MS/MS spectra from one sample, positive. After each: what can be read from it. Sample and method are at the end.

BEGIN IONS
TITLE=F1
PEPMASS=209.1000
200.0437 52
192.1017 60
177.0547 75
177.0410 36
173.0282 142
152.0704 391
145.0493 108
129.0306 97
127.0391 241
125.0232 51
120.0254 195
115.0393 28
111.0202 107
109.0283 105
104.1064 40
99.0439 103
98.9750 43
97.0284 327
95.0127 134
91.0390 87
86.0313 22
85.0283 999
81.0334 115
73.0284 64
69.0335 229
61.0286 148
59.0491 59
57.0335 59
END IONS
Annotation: Likely formula C8H16O6 ([M+H]+, ion C8H17O6+). This scan alone may not settle the call. Estimated probability 0.86. Retention time: 1.6 min.
Chance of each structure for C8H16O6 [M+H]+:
- Eleutheroside C, CCOC1OC(CO)C(O)C(O)C1O (0.28)
- not listed (0.72)
Peaks:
- 57.0335 = C3H5O+
- 59.0491 = C3H7O+
- 61.0286 = C2H5O2+
- 69.0335 = C4H5O+
- 73.0284 = C3H5O2+
- 81.0334 = C5H5O+
- 85.0283 = C4H5O2+
- 91.0390 = C3H7O3+
- 95.0127 = C5H3O2+
- 97.0284 = C5H5O2+
- 99.0439 = C5H7O2+
- 109.0283 = C6H5O2+
- 125.0232 = C6H5O3+ loss of C2H12O3
- 127.0391 = C6H7O3+ loss of C2H10O3
- 145.0493 = C6H9O4+ loss of C2H8O2

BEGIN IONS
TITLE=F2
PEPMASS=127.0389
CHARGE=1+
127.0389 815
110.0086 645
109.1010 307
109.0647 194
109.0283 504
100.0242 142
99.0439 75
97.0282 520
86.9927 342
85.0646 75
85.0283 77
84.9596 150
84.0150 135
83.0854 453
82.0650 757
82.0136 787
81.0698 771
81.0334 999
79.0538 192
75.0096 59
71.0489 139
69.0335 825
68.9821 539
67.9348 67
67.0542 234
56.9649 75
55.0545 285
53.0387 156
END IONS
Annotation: Composition C6H7O3+; not identified further. Possibly formed in the source. Retention time: 1.6 min.

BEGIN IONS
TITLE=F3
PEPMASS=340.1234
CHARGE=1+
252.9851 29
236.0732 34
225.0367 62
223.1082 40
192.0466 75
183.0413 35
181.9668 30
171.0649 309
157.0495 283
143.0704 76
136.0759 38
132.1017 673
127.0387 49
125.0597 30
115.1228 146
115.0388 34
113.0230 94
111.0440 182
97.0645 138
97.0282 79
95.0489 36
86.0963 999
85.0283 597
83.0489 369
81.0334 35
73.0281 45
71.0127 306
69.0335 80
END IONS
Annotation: Ion formula probably C12H22NO10+. Estimated probability 0.53. Retention time: 1.6 min.
Peaks:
- 69.0335 = C4H5O+
- 71.0127 = C3H3O2+
- 73.0281 = C3H5O2+
- 83.0489 = C5H7O+
- 85.0283 = C4H5O2+
- 97.0282 = C5H5O2+
- 97.0645 = C6H9O+
- 111.0440 = C6H7O2+
- 113.0230 = C5H5O3+
- 127.0387 = C6H7O3+
- 143.0704 = C7H11O3+
- 157.0495 = C7H9O4+
- 171.0649 = C8H11O4+
- 225.0367 = C10H9O6+

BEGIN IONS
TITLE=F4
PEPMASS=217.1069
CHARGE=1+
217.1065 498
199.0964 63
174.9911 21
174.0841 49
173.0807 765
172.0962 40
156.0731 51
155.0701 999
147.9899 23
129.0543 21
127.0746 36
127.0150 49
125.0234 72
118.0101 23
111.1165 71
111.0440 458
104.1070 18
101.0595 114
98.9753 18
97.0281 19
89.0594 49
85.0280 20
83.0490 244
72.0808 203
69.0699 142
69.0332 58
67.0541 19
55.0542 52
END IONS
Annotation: [M+H]+ of C10H16O5; best candidate, uncertain: Lactone G (AA-DEG), O=C1CCCCC(=O)OCCOCCO1. Estimated probability 0.60. Retention time: 1.6 min.
Chance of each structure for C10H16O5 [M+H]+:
- Lactone G (AA-DEG), O=C1CCCCC(=O)OCCOCCO1 (0.60)
- not listed (0.40)
Peaks:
- 55.0542 = C4H7+
- 69.0332 = C4H5O+
- 69.0699 = C5H9+
- 83.0490 = C5H7O+
- 89.0594 = C4H9O2+
- 101.0595 = C5H9O2+
- 111.0440 = C6H7O2+
- 111.1165 = C8H15+
- 155.0701 = C8H11O3+ loss of C2H6O2
- 173.0807 = C8H13O4+ loss of C2H4O
- 199.0964 = C10H15O4+ loss of H2O
- 217.1065 = precursor

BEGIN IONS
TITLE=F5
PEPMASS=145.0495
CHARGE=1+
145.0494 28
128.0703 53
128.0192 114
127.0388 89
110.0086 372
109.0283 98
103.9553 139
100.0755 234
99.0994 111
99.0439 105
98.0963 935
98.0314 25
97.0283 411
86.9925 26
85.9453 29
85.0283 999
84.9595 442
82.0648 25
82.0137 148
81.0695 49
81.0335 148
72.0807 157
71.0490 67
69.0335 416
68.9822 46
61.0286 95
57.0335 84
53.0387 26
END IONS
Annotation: Composition C6H9O4+; not identified further. This scan alone may not settle the call. Retention time: 1.7 min.

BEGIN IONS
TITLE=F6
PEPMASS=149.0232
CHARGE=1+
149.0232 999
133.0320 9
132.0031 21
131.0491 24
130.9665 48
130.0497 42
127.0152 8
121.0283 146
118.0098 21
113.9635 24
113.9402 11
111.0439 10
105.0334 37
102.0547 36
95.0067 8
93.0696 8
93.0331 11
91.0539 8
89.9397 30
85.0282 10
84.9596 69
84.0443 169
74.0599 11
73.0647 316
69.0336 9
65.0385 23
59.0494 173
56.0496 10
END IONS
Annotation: Composition C8H5O3+; not identified further. This scan alone may not settle the call. Retention time: 1.7 min.

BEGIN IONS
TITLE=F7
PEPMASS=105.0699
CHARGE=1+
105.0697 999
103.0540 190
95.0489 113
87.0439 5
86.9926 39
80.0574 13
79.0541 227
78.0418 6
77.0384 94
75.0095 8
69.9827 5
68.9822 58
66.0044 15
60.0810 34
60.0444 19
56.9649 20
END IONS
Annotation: Composition C8H9+; not identified further. This scan alone may not settle the call. Retention time: 1.7 min.

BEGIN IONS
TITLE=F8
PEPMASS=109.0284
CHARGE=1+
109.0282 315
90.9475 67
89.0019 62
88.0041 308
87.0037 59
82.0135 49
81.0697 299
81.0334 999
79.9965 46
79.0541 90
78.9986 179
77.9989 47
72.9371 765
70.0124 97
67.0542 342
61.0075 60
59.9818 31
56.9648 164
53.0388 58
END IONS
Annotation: Composition C6H5O2+; not identified further. Retention time: 1.7 min.

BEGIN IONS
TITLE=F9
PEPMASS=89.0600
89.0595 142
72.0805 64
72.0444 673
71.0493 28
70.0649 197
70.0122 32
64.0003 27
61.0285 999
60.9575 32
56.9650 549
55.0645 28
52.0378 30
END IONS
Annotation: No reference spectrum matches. No confident formula. Losses from the precursor: C2H4 to 61.0285. Fragments with one fitting formula: 61.0285 C2H5O2+. Retention time: 1.7 min.

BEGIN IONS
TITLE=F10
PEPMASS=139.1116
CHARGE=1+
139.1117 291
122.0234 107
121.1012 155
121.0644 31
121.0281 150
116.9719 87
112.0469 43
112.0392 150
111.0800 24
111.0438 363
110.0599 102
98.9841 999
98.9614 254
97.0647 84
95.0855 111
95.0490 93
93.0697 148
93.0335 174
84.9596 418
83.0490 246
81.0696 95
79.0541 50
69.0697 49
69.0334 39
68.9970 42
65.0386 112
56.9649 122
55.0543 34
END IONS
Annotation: Composition C9H15O+; not identified further. Some main peaks are unassigned, so the spectrum may be mixed. Retention time: 1.7 min.

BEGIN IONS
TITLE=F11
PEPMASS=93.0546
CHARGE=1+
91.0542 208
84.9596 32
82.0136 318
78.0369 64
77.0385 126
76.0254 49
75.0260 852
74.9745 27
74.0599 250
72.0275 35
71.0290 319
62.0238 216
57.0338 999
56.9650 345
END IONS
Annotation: [M+H]+ of C3H8O3; best candidate, uncertain: Glycerol, OCC(O)CO. Some main peaks are unassigned, so the spectrum may be mixed. Retention time: 1.7 min.

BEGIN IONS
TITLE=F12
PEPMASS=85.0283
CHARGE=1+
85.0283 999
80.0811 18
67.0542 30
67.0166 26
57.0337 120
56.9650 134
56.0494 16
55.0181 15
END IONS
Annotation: Composition C4H5O2+; not identified further. This scan alone may not settle the call. Retention time: 1.7 min.

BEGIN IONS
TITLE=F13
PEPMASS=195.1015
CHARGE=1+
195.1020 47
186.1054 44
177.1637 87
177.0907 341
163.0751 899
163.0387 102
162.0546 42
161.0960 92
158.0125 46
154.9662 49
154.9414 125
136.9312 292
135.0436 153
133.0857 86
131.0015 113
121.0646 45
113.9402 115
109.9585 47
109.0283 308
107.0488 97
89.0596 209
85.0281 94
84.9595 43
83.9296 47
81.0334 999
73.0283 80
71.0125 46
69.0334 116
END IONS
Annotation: Likely formula C11H14O3 ([M+H]+, ion C11H15O3+). Estimated probability 0.77. Retention time: 1.7 min.
Peaks:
- 69.0334 = C4H5O+
- 71.0125 = C3H3O2+
- 73.0283 = C3H5O2+
- 81.0334 = C5H5O+
- 85.0281 = C4H5O2+
- 107.0488 = C7H7O+ loss of C4H8O2
- 109.0283 = C6H5O2+ loss of C5H10O
- 121.0646 = C8H9O+ loss of C3H6O2
- 135.0436 = C8H7O2+ loss of C3H8O
- 163.0751 = C10H11O2+ loss of CH4O
- 177.0907 = C11H13O2+ loss of H2O
- 195.1020 = precursor

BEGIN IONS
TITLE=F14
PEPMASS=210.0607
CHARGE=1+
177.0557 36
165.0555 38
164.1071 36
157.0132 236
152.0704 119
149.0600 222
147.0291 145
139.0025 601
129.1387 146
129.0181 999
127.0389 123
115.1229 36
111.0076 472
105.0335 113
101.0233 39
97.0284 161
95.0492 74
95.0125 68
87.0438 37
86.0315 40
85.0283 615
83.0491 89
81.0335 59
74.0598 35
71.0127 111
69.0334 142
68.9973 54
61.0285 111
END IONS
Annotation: [M+NH4]+ of C6H8O7; best candidate, uncertain: Citric acid, O=C(O)CC(O)(CC(=O)O)C(=O)O. This scan alone may not settle the call. Estimated probability 0.67. Retention time: 1.7 min.
Chance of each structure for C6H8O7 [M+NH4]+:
- Citric acid, O=C(O)CC(O)(CC(=O)O)C(=O)O (0.67)
- 2-(dioxiran-3-ylmethyl)-2-hydroxybutanedioic acid, O=C(O)CC(O)(CC1OO1)C(=O)O (0.05)
- 2-[(3R)-3,5,5-trihydroxy-2-oxooxolan-3-yl]acetic acid, O=C(O)CC1(O)CC(O)(O)OC1=O (0.04)
- 2-(1-hydroperoxyethenyl)-2-hydroxybutanedioic acid, C=C(OO)C(O)(CC(=O)O)C(=O)O (0.03)
- not listed (0.21)
Peaks:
- 61.0285 = C2H5O2+
- 68.9973 = C3HO2+
- 69.0334 = C4H5O+
- 71.0127 = C3H3O2+
- 81.0335 = C5H5O+
- 83.0491 = C5H7O+
- 85.0283 = C4H5O2+
- 95.0125 = C5H3O2+
- 97.0284 = C5H5O2+
- 111.0076 = C5H3O3+ loss of CH9NO4
- 129.0181 = C5H5O4+ loss of CH7NO3
- 147.0291 = C5H7O5+ loss of CH5NO2
- 157.0132 = C6H5O5+ loss of 2 H2O + NH3

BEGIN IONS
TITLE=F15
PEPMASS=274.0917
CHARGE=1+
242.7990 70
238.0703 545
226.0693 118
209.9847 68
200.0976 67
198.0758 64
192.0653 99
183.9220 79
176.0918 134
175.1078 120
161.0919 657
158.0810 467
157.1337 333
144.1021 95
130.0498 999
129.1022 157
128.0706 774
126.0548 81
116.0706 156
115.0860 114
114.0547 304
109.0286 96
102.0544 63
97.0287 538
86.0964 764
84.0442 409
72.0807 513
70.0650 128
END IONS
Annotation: Ion formula probably C11H16NO7+. Estimated probability 0.58. Retention time: 1.7 min.
Peaks:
- 70.0650 = C4H8N+
- 72.0807 = C4H10N+
- 84.0442 = C4H6NO+
- 86.0964 = C5H12N+
- 97.0287 = C5H5O2+
- 102.0544 = C4H8NO2+
- 109.0286 = C6H5O2+
- 114.0547 = C5H8NO2+
- 116.0706 = C5H10NO2+
- 126.0548 = C6H8NO2+
- 128.0706 = C6H10NO2+
- 130.0498 = C5H8NO3+
- 144.1021 = C7H14NO2+
- 158.0810 = C7H12NO3+
- 176.0918 = C7H14NO4+ loss of C4H2O3
- 192.0653 = C10H10NO3+ loss of CH6O4
- 198.0758 = C9H12NO4+ loss of C2H4O3
- 226.0693 = C10H12NO5+ loss of CH4O2
- 238.0703 = C11H12NO5+ loss of 2 H2O

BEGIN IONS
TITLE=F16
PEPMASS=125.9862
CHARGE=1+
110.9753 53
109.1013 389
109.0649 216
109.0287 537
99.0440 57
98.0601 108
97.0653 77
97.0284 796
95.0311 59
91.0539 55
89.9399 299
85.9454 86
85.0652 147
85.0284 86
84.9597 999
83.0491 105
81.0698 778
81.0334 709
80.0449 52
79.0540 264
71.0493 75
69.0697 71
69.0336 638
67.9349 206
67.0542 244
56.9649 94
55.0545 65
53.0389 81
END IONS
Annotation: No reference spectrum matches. No confident formula. Retention time: 1.8 min.

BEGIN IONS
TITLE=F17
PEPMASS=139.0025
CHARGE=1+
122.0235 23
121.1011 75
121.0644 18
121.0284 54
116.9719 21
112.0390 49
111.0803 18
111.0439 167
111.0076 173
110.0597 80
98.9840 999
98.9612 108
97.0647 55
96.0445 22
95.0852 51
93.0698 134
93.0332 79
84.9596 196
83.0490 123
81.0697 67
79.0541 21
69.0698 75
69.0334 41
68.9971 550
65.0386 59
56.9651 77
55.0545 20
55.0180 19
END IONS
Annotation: Ion formula probably C6H3O4+. Some main peaks are unassigned, so the spectrum may be mixed. Retention time: 1.8 min.

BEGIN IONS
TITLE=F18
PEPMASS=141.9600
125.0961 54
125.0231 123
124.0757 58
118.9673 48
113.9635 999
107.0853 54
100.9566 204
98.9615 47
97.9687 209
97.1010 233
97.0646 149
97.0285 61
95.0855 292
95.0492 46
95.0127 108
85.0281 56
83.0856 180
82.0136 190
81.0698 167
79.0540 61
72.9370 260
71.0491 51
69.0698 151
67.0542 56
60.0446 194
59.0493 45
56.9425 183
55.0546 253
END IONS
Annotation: Likely iron adduct ion: FeC3H4NO2+. This scan alone may not settle the call. Estimated probability 0.93. Retention time: 1.8 min.

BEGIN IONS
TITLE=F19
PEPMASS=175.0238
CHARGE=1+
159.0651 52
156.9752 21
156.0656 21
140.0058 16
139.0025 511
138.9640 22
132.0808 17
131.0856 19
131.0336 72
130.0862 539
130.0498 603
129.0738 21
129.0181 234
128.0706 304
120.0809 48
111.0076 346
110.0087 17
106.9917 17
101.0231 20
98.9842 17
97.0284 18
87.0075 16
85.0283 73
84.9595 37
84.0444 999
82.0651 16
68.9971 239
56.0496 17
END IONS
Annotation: Likely formula C6H6O6 ([M+H]+, ion C6H7O6+). Some main peaks are unassigned, so the spectrum may be mixed. Retention time: 1.8 min.

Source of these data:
The study covers: Bacteria, Fungi
Instrument: Q Exactive Plus
Study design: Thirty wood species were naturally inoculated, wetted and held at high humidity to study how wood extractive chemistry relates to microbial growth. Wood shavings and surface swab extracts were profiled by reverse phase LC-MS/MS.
Sample metadata: material: surface swab extract (ethanol) of wetted wood coupon; method: reverse phase LC-MS/MS, Q Exactive Plus; extract: ethanol swab extract
Dataset: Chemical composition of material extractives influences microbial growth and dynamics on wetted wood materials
Keywords: metabolomics, built environment, wood
